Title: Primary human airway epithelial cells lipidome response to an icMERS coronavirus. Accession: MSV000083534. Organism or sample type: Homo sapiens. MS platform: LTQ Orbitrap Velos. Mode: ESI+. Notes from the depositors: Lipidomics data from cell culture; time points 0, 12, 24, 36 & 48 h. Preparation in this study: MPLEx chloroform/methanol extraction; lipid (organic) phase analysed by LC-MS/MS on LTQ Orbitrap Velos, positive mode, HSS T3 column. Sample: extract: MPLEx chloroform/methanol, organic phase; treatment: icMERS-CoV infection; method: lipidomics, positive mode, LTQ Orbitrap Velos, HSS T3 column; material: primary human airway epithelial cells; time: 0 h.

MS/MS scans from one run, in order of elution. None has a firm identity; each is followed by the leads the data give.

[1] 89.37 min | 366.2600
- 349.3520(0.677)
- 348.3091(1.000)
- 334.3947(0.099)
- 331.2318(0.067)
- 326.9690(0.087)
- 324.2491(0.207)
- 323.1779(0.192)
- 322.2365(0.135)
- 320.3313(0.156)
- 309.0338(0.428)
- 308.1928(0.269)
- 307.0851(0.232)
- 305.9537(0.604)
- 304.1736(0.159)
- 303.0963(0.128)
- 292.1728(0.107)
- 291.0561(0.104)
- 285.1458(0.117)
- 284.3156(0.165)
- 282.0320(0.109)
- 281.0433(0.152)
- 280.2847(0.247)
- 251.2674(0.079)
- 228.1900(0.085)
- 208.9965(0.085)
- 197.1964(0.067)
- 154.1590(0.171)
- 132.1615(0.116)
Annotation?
Mass differences fit C2H2O to 324.2491. By mass alone: 154.1590 C10H20N+. Formula: undetermined. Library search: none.

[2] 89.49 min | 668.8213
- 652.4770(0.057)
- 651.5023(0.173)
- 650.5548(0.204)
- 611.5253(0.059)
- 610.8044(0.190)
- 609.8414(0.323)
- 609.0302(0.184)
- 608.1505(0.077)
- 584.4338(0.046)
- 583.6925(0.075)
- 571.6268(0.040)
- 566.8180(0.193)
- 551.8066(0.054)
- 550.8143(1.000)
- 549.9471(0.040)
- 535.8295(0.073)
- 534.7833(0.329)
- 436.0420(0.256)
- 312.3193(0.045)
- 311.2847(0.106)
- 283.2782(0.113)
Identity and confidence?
Likely inorganic or metal-containing ion. This scan alone may not settle the call. Confidence 0.78.

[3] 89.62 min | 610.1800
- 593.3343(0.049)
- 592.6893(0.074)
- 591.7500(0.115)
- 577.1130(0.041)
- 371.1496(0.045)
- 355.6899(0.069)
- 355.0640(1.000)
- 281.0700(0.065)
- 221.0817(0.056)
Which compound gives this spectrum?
Likely siloxane background ion. This scan alone may not settle the call. Confidence 0.93.
